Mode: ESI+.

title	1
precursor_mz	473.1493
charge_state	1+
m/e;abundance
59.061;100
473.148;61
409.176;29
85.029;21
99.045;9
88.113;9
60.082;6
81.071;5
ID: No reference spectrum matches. Formula: undetermined. By mass alone: 88.113 C5H14N+, 85.029 C4H5O2+, 60.082 C3H10N+, 59.061 C2H7N2+. Possible markers: 85.029 (the acylcarnitine marker). RT 114 s.

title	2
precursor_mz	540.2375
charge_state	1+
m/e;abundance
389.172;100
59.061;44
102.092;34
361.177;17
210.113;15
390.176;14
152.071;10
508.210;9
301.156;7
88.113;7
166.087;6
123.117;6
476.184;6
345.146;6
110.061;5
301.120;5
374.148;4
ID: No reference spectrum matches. Formula: undetermined. By mass alone: 123.117 C9H15+, 88.113 C5H14N+, 59.061 C2H7N2+. RT 114 s.

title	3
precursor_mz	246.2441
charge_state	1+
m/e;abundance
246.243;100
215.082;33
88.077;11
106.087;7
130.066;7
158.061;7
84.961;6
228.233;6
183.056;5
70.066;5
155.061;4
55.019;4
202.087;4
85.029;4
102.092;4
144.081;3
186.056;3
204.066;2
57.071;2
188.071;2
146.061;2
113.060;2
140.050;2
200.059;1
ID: Tentative composition C14H32NO2+. A better scan would help confirm this. RT 114 s.

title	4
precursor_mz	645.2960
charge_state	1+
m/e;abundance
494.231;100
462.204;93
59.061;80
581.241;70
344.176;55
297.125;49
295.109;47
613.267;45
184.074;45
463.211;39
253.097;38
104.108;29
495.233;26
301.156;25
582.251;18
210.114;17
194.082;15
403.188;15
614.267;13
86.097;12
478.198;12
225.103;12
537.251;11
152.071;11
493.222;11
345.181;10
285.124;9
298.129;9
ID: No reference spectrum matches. Formula: undetermined. By mass alone: 104.108 C5H14NO+, 86.097 C5H12N+, 59.061 C2H7N2+. Possible markers: 104.108 (choline). RT 114 s.

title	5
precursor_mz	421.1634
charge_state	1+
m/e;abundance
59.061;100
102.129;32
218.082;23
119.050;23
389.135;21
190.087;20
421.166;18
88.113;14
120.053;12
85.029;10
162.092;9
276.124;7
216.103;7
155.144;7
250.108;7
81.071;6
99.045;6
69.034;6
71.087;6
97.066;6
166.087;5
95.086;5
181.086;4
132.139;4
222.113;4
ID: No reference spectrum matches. Formula: undetermined. By mass alone: 102.129 C6H16N+, 95.086 C7H11+, 88.113 C5H14N+, 85.029 C4H5O2+, 81.071 C6H9+, 71.087 C5H11+, 59.061 C2H7N2+. RT 115 s.

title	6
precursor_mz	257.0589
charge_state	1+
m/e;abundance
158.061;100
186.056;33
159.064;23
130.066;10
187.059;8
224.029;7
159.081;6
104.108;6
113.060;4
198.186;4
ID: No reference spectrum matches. Formula: undetermined. By mass alone: 130.066 C9H8N+. RT 115 s.

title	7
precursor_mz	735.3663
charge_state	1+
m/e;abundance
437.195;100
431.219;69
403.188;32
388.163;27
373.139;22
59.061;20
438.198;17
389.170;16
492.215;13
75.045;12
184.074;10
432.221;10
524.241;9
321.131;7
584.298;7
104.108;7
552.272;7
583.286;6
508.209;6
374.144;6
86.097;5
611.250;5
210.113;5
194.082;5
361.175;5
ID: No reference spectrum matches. Formula: undetermined. By mass alone: 104.108 C5H14NO+, 86.097 C5H12N+, 75.045 C3H7O2+, 59.061 C2H7N2+. RT 118 s.

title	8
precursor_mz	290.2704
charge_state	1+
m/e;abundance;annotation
290.270;100;C16H36NO3+ precursor
228.233;43;C14H30NO+ (loss of C2H6O2)
88.077;16;C4H10NO+
102.092;10;C5H12NO+ (loss of C11H24O2)
229.236;6;
70.066;6;C4H8N+
259.108;5;
227.082;4;
272.258;4;
216.066;4;
85.029;3;C4H5O2+
199.051;3;
188.071;3;
144.081;2;
57.071;2;C4H9+
69.034;2;C4H5O+
91.932;2;
ID: [M+H]+ of C16H35NO3; a weak lead is 2-[decyl-[2-(2-hydroxyethoxy)ethyl]amino]ethanol, CCCCCCCCCCN(CCO)CCOCCO or something close to it. Class: Organonitrogen compounds. Confidence 0.64. RT 118 s.
Ranked candidates for C16H35NO3 [M+H]+: 2-[decyl-[2-(2-hydroxyethoxy)ethyl]amino]ethanol, CCCCCCCCCCN(CCO)CCOCCO, p=64% | other, p=36%

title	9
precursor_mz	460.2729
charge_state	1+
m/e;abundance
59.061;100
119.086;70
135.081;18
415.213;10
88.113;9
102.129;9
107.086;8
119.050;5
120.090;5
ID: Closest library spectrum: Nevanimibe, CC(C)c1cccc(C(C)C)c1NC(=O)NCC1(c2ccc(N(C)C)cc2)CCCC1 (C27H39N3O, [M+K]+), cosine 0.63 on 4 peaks; too weak to name it. Formula: undetermined. By mass alone: 119.086 C9H11+, 107.086 C8H11+, 102.129 C6H16N+, 88.113 C5H14N+, 59.061 C2H7N2+. RT 119 s.

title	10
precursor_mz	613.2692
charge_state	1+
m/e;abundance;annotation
581.241;100;C33H33N4O6+ (loss of CH4O)
59.061;98;C2H7N2+
295.109;67;C17H15N2O3+
253.098;50;C15H13N2O2+
297.124;42;C17H17N2O3+
463.213;36;C28H31O6+ (loss of C6H6N4O)
582.243;23;
102.128;22;C6H16N+
88.113;20;C5H14N+
225.103;16;C14H13N2O+
613.268;14;C34H37N4O7+ precursor
91.930;13;
102.092;12;C5H12NO+
184.075;9;
537.251;6;C32H33N4O4+ (loss of C2H4O3)
296.111;6;
251.119;6;C16H15N2O+
104.108;5;C5H14NO+
464.218;5;
522.228;5;
403.186;4;C28H23N2O+
402.181;4;
538.255;4;
ID: Ion C34H37N4O7+, likely [M+H]+ of C34H36N4O7; structure open. Class: Tetrapyrroles and derivatives. Confidence 0.78. RT 119 s.

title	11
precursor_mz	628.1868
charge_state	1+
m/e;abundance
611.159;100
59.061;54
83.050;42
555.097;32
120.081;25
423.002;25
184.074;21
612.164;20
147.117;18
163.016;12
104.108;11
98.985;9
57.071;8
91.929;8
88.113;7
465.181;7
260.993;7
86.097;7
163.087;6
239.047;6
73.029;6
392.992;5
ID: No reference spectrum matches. Formula: undetermined. By mass alone: 120.081 C8H10N+, 104.108 C5H14NO+, 88.113 C5H14N+, 86.097 C5H12N+, 73.029 C3H5O2+, 59.061 C2H7N2+, 57.071 C4H9+. Possible markers: 120.081 (phenylalanine immonium). RT 119 s.

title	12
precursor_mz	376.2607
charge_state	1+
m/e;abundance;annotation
376.261;100;C21H34N3O3+ precursor
88.113;53;C5H14N+
59.061;46;C2H7N2+
57.071;14;C4H9+
302.187;13;C17H24N3O2+ (loss of C4H10O)
209.129;9;C11H17N2O2+ (loss of C10H17NO)
292.203;8;C16H26N3O2+ (loss of C5H8O)
317.092;8;
69.035;7;C4H5O+
293.187;6;C16H25N2O3+ (loss of C5H9N)
275.176;6;C16H23N2O2+ (loss of C5H11NO)
224.093;4;
127.016;4;
113.060;4;C6H9O2+
102.128;4;C6H16N+
97.065;4;C6H9O+
95.086;4;C7H11+
218.130;3;C12H16N3O+ (loss of C9H18O2)
ID: Ion C21H34N3O3+, likely [M+H]+ of C21H33N3O3; structure open. A better scan would help confirm this. Confidence 0.72. RT 120 s.
Ranked candidates for C21H33N3O3 [M+H]+: CC(C)(C)C(=O)Nc1cc(NC(=O)C(C)(C)C)cc(NC(=O)C(C)(C)C)c1, p=29% | CC(C)(C)C(=O)c1c(N)c(C(=O)C(C)(C)C)c(N)c(C(=O)C(C)(C)C)c1N, p=6% | CC(C)(C)C(=O)Nc1cccc(NC(=O)C(C)(C)C)c1NC(=O)C(C)(C)C, p=4% | CC(C)CC(=O)Nc1cc(NC(=O)C(C)(C)C)cc(NC(=O)C(C)(C)C)c1, p=3% | other, p=58%

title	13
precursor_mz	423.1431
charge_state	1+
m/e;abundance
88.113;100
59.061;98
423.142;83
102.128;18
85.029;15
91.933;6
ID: Tentative composition C22H24NaO7+. Another ion of the same compound would help confirm this. Much of the strong signal is not assigned to this ion. RT 121 s.

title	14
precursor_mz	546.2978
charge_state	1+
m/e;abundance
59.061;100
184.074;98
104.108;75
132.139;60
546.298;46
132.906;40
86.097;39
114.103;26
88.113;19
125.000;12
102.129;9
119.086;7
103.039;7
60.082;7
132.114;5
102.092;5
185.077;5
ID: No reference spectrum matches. Formula: undetermined. By mass alone: 132.139 C7H18NO+, 132.114 C5H14N3O+, 119.086 C9H11+, 104.108 C5H14NO+, 103.039 C4H7O3+, 102.129 C6H16N+, 88.113 C5H14N+, 86.097 C5H12N+, 60.082 C3H10N+, 59.061 C2H7N2+. Possible markers: 104.108 (choline). RT 121 s.

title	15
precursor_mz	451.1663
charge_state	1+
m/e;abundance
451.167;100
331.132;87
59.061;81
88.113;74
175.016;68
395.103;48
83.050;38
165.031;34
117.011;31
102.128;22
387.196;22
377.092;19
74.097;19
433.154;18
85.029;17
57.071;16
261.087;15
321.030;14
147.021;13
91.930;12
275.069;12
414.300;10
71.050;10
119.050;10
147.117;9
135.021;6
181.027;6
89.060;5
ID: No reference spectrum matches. Candidate ion formulas, none certain: C21H28N2O7P+ (score 0.09, explains 97%). By mass alone: 147.117 C11H15+, 102.128 C6H16N+, 89.060 C4H9O2+, 88.113 C5H14N+, 85.029 C4H5O2+, 74.097 C4H12N+, 59.061 C2H7N2+, 57.071 C4H9+. RT 121 s.

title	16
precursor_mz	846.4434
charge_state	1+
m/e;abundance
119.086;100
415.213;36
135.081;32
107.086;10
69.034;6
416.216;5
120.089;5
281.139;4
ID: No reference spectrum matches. Formula: undetermined. By mass alone: 119.086 C9H11+, 107.086 C8H11+. RT 121 s.

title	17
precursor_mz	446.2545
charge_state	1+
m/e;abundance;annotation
119.086;100;C9H11+
135.081;32;C9H11O+
149.024;27;C8H5O3+
119.050;21;C8H7O+
415.213;14;C24H31O6+ (loss of CH5N)
107.086;11;C8H11+
59.061;10;
120.089;7;
69.034;6;C4H5O+
88.113;4;
281.140;4;C15H21O5+ (loss of C10H15NO)
167.034;4;C8H7O4+
309.098;4;
ID: Ion C25H36NO6+, likely [M+NH4]+ of C25H32O6; structure open. A better scan would help confirm this. Confidence 0.81. RT 122 s.
Ranked candidates for C25H32O6 [M+NH4]+: Cc1ccc(C2OC(C(O)CO)C3OC(c4ccc(C)c(C)c4)OC(C)C3O2)cc1C, p=11% | Cc1ccc(C2OC3COC(c4ccc(C(C)C)cc4)OC3C(C(O)CO)O2)cc1C, p=7% | Cc1ccc(C2OCC3OC(c4ccc(C(C)C)cc4)OC(C(O)CO)C3O2)cc1C, p=4% | other, p=78%

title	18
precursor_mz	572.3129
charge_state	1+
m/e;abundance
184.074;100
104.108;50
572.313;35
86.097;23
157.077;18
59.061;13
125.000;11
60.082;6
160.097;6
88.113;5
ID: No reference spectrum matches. Formula: undetermined. By mass alone: 104.108 C5H14NO+, 88.113 C5H14N+, 86.097 C5H12N+, 60.082 C3H10N+, 59.061 C2H7N2+. Possible markers: 104.108 (choline). RT 123 s.

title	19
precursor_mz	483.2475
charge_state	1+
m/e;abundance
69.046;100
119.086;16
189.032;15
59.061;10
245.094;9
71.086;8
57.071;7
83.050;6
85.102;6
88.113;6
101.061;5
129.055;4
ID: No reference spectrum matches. Formula: undetermined. By mass alone: 119.086 C9H11+, 88.113 C5H14N+, 85.102 C6H13+, 71.086 C5H11+, 69.046 C3H5N2+, 59.061 C2H7N2+, 57.071 C4H9+. RT 124 s.

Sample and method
Organism: Homo sapiens
MS platform: Q-Exactive
Preparation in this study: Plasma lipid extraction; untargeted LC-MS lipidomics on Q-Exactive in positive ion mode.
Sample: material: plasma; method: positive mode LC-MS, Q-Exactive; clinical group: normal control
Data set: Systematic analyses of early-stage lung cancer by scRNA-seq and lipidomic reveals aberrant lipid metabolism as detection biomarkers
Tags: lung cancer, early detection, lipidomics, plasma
